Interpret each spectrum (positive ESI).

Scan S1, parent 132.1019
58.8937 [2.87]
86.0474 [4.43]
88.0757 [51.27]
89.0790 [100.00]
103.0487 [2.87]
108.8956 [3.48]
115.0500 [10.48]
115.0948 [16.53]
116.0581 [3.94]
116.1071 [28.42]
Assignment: Likely formula C6H13NO2 ([M+H]+, ion C6H14NO2+). Some main peaks are unassigned, so the spectrum may be mixed. tR 39.7 min.

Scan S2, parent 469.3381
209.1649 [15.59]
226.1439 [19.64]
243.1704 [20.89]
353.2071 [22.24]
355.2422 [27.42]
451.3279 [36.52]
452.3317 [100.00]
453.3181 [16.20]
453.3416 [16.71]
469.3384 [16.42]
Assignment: Likely formula C24H44N4O5 ([M+H]+, ion C24H45N4O5+). tR 39.9 min.

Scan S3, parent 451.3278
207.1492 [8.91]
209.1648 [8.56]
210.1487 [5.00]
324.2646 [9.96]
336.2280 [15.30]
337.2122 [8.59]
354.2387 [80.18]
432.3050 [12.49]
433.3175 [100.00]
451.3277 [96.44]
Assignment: Ion formula probably C24H43N4O4+. tR 39.9 min.
Structure candidates for C24H42N4O4 [M+H]+, most likely first: 0.12 O=C1CCCCC(=O)NCCCCCCNC(=O)CCCCC(=O)NCCCCC=CN1 (in silico) | 0.88 something else
Annotated peaks: 207.1492 C12H19N2O+ | 209.1648 C12H21N2O+ | 210.1487 C12H20NO2+ | 324.2646 C18H34N3O2+ | 336.2280 C18H30N3O3+ | 337.2122 C18H29N2O4+ | 354.2387 C18H32N3O4+ (C6H11N lost) | 433.3175 C24H41N4O3+ (H2O lost) | 451.3277 C24H43N4O4+ (precursor)

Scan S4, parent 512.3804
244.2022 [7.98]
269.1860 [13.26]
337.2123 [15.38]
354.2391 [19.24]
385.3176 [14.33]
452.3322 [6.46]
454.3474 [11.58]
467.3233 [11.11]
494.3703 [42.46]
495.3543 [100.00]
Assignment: Likely formula C26H49N5O5 ([M+H]+, ion C26H50N5O5+). tR 40.2 min.
Annotated peaks: 244.2022 C12H26N3O2+ | 269.1860 C14H25N2O3+ | 337.2123 C18H29N2O4+ | 354.2391 C18H32N3O4+ | 385.3176 C20H41N4O3+ | 467.3233 C24H43N4O5+ (C2H7N lost) | 494.3703 C26H48N5O4+ (H2O lost) | 495.3543 C26H47N4O5+ (NH3 lost)

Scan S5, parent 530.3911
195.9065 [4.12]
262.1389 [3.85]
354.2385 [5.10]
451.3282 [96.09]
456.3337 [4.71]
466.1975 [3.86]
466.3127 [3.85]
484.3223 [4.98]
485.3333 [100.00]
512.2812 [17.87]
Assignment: Ion formula probably C26H52N5O6+. This ion alone may not settle the call. tR 40.3 min.
Annotated peaks: 354.2385 C18H32N3O4+ | 451.3282 C24H43N4O4+ (C2H9NO2 lost) | 485.3333 C24H45N4O6+ (C2H7N lost)

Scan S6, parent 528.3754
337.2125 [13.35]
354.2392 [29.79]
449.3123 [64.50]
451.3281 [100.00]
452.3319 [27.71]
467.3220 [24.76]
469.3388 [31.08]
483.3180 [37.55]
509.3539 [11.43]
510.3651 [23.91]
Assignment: Mass differences fit H2O to 510.3651, C2H7N to 483.3180. tR 40.4 min.

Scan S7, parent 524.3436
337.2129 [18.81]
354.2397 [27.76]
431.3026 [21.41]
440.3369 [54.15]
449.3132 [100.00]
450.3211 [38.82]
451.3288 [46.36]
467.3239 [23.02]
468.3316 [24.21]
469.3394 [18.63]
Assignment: Mass differences fit C2H5NO2 to 449.3132. tR 40.5 min.

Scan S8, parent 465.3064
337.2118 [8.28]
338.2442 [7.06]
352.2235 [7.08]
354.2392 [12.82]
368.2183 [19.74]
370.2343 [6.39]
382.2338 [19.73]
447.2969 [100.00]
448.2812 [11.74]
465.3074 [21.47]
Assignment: Likely formula C24H40N4O5 ([M+H]+, ion C24H41N4O5+). tR 40.5 min.
Annotated peaks: 337.2118 C18H29N2O4+ | 338.2442 C18H32N3O3+ | 352.2235 C18H30N3O4+ | 354.2392 C18H32N3O4+ | 368.2183 C18H30N3O5+ (C6H11N lost) | 370.2343 C18H32N3O5+ (C6H9N lost) | 382.2338 C19H32N3O5+ (C5H9N lost) | 447.2969 C24H39N4O4+ (H2O lost) | 448.2812 C24H38N3O5+ (NH3 lost) | 465.3074 C24H41N4O5+ (precursor)

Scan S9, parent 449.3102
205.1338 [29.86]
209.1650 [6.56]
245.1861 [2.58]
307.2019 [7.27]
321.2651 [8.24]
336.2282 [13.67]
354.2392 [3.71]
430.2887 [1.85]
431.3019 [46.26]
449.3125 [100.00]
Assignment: Ion formula probably C24H41N4O4+. tR 40.6 min.
Annotated peaks: 205.1338 C12H17N2O+ | 209.1650 C12H21N2O+ | 245.1861 C12H25N2O3+ | 307.2019 C17H27N2O3+ | 321.2651 C18H33N4O+ | 336.2282 C18H30N3O3+ | 354.2392 C18H32N3O4+ (C6H9N lost) | 431.3019 C24H39N4O3+ (H2O lost) | 449.3125 C24H41N4O4+ (precursor)

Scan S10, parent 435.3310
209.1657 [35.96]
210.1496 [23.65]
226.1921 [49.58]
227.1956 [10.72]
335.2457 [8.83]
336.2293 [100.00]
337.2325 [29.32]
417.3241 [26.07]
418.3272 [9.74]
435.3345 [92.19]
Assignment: Candidate ion formulas, none certain: C24H43N4O3+ 0.10. tR 40.6 min.

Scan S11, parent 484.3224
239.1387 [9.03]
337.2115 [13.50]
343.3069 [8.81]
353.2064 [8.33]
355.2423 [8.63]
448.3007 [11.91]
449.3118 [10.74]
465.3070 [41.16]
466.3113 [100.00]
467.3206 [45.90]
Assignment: Mass differences fit H2O to 466.3113, 2 H2O to 448.3007. tR 40.6 min.

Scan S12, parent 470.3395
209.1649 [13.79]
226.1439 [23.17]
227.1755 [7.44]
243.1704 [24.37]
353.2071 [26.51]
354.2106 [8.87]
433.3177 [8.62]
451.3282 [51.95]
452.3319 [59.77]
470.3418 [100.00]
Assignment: No confident match or formula. tR 40.6 min.

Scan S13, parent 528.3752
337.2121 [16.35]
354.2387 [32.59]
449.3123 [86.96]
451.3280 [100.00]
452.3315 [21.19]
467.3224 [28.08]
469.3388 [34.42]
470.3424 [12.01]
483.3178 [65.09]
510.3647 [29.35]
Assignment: Mass differences fit H2O to 510.3647, C2H7N to 483.3178. tR 41.0 min.

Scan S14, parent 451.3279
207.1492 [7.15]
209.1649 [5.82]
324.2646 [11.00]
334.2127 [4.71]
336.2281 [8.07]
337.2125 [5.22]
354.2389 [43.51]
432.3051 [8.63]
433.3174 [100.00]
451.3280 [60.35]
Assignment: Ion formula probably C24H43N4O4+. tR 41.1 min.
Structure candidates for C24H42N4O4 [M+H]+, most likely first: 0.12 O=C1CCCCC(=O)NCCCCCCNC(=O)CCCCC(=O)NCCCCC=CN1 (in silico) | 0.88 something else
Annotated peaks: 207.1492 C12H19N2O+ | 209.1649 C12H21N2O+ | 324.2646 C18H34N3O2+ | 334.2127 C18H28N3O3+ | 336.2281 C18H30N3O3+ | 337.2125 C18H29N2O4+ | 354.2389 C18H32N3O4+ (C6H11N lost) | 433.3174 C24H41N4O3+ (H2O lost) | 451.3280 C24H43N4O4+ (precursor)

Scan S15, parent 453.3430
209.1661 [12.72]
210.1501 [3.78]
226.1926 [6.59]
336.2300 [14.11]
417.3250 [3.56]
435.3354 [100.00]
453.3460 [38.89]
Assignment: Tentatively O=C1CCCCC(=O)NCCCCCCNC(=O)CCCCC(=O)NCCCCCCN1 (C24H44N4O4, [M+H]+). tR 41.1 min.
Structure candidates for C24H44N4O4 [M+H]+, most likely first: 0.65 O=C1CCCCC(=O)NCCCCCCNC(=O)CCCCC(=O)NCCCCCCN1 | 0.08 O=C1CCCCCNC(=O)CCCCCNC(=O)CCCCCNC(=O)CCCCCN1 | 0.27 something else
Annotated peaks: 209.1661 C12H21N2O+ | 435.3354 C24H43N4O3+ (H2O lost) | 453.3460 C24H45N4O4+ (precursor)

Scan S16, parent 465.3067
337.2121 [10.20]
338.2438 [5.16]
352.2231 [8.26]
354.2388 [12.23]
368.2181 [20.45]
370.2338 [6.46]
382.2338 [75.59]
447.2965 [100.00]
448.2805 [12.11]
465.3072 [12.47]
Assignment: Likely formula C24H40N4O5 ([M+H]+, ion C24H41N4O5+). tR 41.3 min.
Annotated peaks: 337.2121 C18H29N2O4+ | 338.2438 C18H32N3O3+ | 352.2231 C18H30N3O4+ | 354.2388 C18H32N3O4+ | 368.2181 C18H30N3O5+ (C6H11N lost) | 370.2338 C18H32N3O5+ (C6H9N lost) | 382.2338 C19H32N3O5+ (C5H9N lost) | 447.2965 C24H39N4O4+ (H2O lost) | 448.2805 C24H38N3O5+ (NH3 lost) | 465.3072 C24H41N4O5+ (precursor)

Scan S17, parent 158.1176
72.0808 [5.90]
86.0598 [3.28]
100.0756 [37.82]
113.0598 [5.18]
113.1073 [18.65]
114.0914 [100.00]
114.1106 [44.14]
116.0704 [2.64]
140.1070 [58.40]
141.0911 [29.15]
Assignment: Likely formula C8H15NO2 ([M+H]+, ion C8H16NO2+). tR 41.3 min.
Annotated peaks: 72.0808 C4H10N+ (C4H6O2 lost) | 100.0756 C5H10NO+ (C3H6O lost) | 113.0598 C6H9O2+ (C2H7N lost) | 114.0914 C6H12NO+ (C2H4O lost) | 140.1070 C8H14NO+ (H2O lost) | 141.0911 C8H13O2+ (NH3 lost)

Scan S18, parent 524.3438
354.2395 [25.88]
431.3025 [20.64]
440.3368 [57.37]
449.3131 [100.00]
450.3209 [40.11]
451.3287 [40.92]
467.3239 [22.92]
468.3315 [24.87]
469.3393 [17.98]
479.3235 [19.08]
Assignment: Mass differences fit CH3NO to 479.3235, C2H5NO2 to 449.3131. tR 41.3 min.

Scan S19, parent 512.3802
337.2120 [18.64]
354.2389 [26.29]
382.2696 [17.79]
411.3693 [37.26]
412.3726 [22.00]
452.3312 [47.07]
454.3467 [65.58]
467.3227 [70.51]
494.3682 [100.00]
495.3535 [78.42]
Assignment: Likely formula C26H49N5O5 ([M+H]+, ion C26H50N5O5+). tR 41.3 min.
Annotated peaks: 337.2120 C18H29N2O4+ | 354.2389 C18H32N3O4+ | 382.2696 C20H36N3O4+ | 411.3693 C23H47N4O2+ | 467.3227 C24H43N4O5+ (C2H7N lost) | 494.3682 C26H48N5O4+ (H2O lost) | 495.3535 C26H47N4O5+ (NH3 lost)

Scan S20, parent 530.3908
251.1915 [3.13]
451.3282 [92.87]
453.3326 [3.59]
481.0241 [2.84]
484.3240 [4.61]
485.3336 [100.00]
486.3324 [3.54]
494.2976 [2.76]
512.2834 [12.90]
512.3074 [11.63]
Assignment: Ion formula probably C26H52N5O6+. This ion alone may not settle the call. tR 41.4 min.
Annotated peaks: 451.3282 C24H43N4O4+ (C2H9NO2 lost) | 485.3336 C24H45N4O6+ (C2H7N lost)

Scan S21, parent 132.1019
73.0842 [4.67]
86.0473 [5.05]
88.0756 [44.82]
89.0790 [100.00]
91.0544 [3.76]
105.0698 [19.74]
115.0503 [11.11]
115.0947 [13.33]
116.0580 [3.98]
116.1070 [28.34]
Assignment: Likely formula C6H13NO2 ([M+H]+, ion C6H14NO2+). Some main peaks are unassigned, so the spectrum may be mixed. tR 41.4 min.

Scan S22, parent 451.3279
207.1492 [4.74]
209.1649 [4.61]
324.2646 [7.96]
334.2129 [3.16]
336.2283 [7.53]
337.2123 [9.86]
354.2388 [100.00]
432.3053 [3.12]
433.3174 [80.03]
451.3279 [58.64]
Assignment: Ion formula probably C24H43N4O4+. tR 41.6 min.
Structure candidates for C24H42N4O4 [M+H]+, most likely first: 0.12 O=C1CCCCC(=O)NCCCCCCNC(=O)CCCCC(=O)NCCCCC=CN1 (in silico) | 0.88 something else
Annotated peaks: 207.1492 C12H19N2O+ | 209.1649 C12H21N2O+ | 324.2646 C18H34N3O2+ | 336.2283 C18H30N3O3+ | 337.2123 C18H29N2O4+ | 354.2388 C18H32N3O4+ (C6H11N lost) | 433.3174 C24H41N4O3+ (H2O lost) | 451.3279 C24H43N4O4+ (precursor)

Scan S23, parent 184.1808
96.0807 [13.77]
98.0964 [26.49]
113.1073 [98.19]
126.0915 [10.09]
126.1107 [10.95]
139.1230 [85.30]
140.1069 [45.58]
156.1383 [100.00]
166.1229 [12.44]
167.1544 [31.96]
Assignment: Ion formula probably C10H22N3+. This spectrum alone may not be enough to confirm it. tR 41.9 min.
Annotated peaks: 96.0807 C6H10N+ (C4H12N2 lost) | 98.0964 C6H12N+ (C4H10N2 lost) | 113.1073 C6H13N2+ (C4H9N lost) | 139.1230 C8H15N2+ (C2H7N lost) | 167.1544 C10H19N2+ (NH3 lost)

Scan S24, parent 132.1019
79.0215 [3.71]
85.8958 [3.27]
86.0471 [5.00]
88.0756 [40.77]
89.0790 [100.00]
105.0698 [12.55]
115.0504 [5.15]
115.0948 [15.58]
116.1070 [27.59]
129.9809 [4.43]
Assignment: Likely formula C6H13NO2 ([M+H]+, ion C6H14NO2+). Some main peaks are unassigned, so the spectrum may be mixed. tR 42.1 min.

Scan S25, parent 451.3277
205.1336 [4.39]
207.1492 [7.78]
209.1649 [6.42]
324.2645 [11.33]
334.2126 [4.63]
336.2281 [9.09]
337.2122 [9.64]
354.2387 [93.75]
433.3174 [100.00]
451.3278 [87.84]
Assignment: Ion formula probably C24H43N4O4+. tR 42.2 min.
Structure candidates for C24H42N4O4 [M+H]+, most likely first: 0.12 O=C1CCCCC(=O)NCCCCCCNC(=O)CCCCC(=O)NCCCCC=CN1 (in silico) | 0.88 something else
Annotated peaks: 205.1336 C12H17N2O+ | 207.1492 C12H19N2O+ | 209.1649 C12H21N2O+ | 324.2645 C18H34N3O2+ | 334.2126 C18H28N3O3+ | 336.2281 C18H30N3O3+ | 337.2122 C18H29N2O4+ | 354.2387 C18H32N3O4+ (C6H11N lost) | 433.3174 C24H41N4O3+ (H2O lost) | 451.3278 C24H43N4O4+ (precursor)

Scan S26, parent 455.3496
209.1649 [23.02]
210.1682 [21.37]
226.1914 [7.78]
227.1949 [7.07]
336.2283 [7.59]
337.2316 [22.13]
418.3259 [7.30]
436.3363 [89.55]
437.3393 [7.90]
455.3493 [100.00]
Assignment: Ion formula probably C24H45N4O4+. What was isolated is the M+2 isotope of that ion. tR 42.3 min.

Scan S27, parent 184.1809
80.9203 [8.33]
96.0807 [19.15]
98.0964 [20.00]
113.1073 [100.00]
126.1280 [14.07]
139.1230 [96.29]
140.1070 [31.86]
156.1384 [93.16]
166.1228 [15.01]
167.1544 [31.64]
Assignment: Ion formula probably C10H22N3+. This spectrum alone may not be enough to confirm it. tR 42.4 min.
Annotated peaks: 96.0807 C6H10N+ (C4H12N2 lost) | 98.0964 C6H12N+ (C4H10N2 lost) | 113.1073 C6H13N2+ (C4H9N lost) | 126.1280 C8H16N+ (C2H6N2 lost) | 139.1230 C8H15N2+ (C2H7N lost) | 167.1544 C10H19N2+ (NH3 lost)

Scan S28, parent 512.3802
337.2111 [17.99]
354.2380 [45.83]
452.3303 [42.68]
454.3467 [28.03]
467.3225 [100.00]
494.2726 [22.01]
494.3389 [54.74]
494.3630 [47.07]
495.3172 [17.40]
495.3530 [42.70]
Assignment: Mass differences fit NH3 to 495.3530, C2H7N to 467.3225. tR 42.4 min.

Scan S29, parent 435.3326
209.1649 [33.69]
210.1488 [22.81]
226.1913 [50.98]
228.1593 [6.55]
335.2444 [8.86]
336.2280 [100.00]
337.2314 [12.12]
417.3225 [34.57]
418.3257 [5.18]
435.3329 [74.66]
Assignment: Ion formula probably C24H43N4O3+. This ion alone may not settle the call. tR 42.7 min.
Annotated peaks: 209.1649 C12H21N2O+ | 210.1488 C12H20NO2+ | 226.1913 C12H24N3O+ | 228.1593 C12H22NO3+ | 335.2444 C18H31N4O2+ | 336.2280 C18H30N3O3+ (C6H13N lost) | 417.3225 C24H41N4O2+ (H2O lost) | 435.3329 C24H43N4O3+ (precursor)

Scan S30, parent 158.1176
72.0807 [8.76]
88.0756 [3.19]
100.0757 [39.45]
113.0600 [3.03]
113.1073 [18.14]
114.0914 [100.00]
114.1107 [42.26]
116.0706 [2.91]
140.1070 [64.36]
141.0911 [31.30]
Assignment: Likely formula C8H15NO2 ([M+H]+, ion C8H16NO2+). tR 42.9 min.
Annotated peaks: 72.0807 C4H10N+ (C4H6O2 lost) | 100.0757 C5H10NO+ (C3H6O lost) | 114.0914 C6H12NO+ (C2H4O lost) | 140.1070 C8H14NO+ (H2O lost) | 141.0911 C8H13O2+ (NH3 lost)

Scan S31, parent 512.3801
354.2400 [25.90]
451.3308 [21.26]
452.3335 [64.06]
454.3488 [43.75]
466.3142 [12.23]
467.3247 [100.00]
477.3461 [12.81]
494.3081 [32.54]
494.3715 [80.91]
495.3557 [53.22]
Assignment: Mass differences fit NH3 to 495.3557, H2O to 494.3715, H2O + NH3 to 477.3461, C2H7N to 467.3247. tR 43.0 min.

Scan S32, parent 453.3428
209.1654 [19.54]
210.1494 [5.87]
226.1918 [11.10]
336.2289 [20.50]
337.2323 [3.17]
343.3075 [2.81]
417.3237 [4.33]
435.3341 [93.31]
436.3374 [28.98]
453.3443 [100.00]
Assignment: [M+H]+ of C24H44N4O4; a weak lead is O=C1CCCCC(=O)NCCCCCCNC(=O)CCCCC(=O)NCCCCCCN1 or something close to it. tR 43.1 min.
Structure candidates for C24H44N4O4 [M+H]+, most likely first: 0.38 O=C1CCCCC(=O)NCCCCCCNC(=O)CCCCC(=O)NCCCCCCN1 | 0.08 O=C1CCCCCNC(=O)CCCCCNC(=O)CCCCCNC(=O)CCCCCN1 | 0.54 something else
Annotated peaks: 209.1654 C12H21N2O+ | 210.1494 C12H20NO2+ | 226.1918 C12H24N3O+ | 336.2289 C18H30N3O3+ | 417.3237 C24H41N4O2+ (2 H2O lost) | 435.3341 C24H43N4O3+ (H2O lost) | 453.3443 C24H45N4O4+ (precursor)

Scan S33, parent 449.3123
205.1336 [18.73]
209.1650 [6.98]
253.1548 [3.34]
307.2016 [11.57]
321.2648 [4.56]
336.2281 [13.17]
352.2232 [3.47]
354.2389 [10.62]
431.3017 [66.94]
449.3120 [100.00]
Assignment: Ion formula probably C24H41N4O4+. tR 43.1 min.
Annotated peaks: 205.1336 C12H17N2O+ | 209.1650 C12H21N2O+ | 253.1548 C13H21N2O3+ | 307.2016 C17H27N2O3+ | 321.2648 C18H33N4O+ | 336.2281 C18H30N3O3+ | 352.2232 C18H30N3O4+ (C6H11N lost) | 354.2389 C18H32N3O4+ (C6H9N lost) | 431.3017 C24H39N4O3+ (H2O lost) | 449.3120 C24H41N4O4+ (precursor)

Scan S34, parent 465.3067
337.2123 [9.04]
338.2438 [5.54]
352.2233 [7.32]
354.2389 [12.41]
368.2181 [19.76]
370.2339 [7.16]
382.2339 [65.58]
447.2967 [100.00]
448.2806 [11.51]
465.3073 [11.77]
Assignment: Likely formula C24H40N4O5 ([M+H]+, ion C24H41N4O5+). tR 43.1 min.
Annotated peaks: 337.2123 C18H29N2O4+ | 338.2438 C18H32N3O3+ | 352.2233 C18H30N3O4+ | 354.2389 C18H32N3O4+ | 368.2181 C18H30N3O5+ (C6H11N lost) | 370.2339 C18H32N3O5+ (C6H9N lost) | 382.2339 C19H32N3O5+ (C5H9N lost) | 447.2967 C24H39N4O4+ (H2O lost) | 448.2806 C24H38N3O5+ (NH3 lost) | 465.3073 C24H41N4O5+ (precursor)

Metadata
Source given for the study: environmental samples
Instrument: LTQ Orbitrap Velos Pro
Time: day 0
Material: stream water
Treatment: DBNPA biocide
Setting: West Elk stream
Microcosm type: abiotic
Health: hydraulic fracturing unimpacted
Data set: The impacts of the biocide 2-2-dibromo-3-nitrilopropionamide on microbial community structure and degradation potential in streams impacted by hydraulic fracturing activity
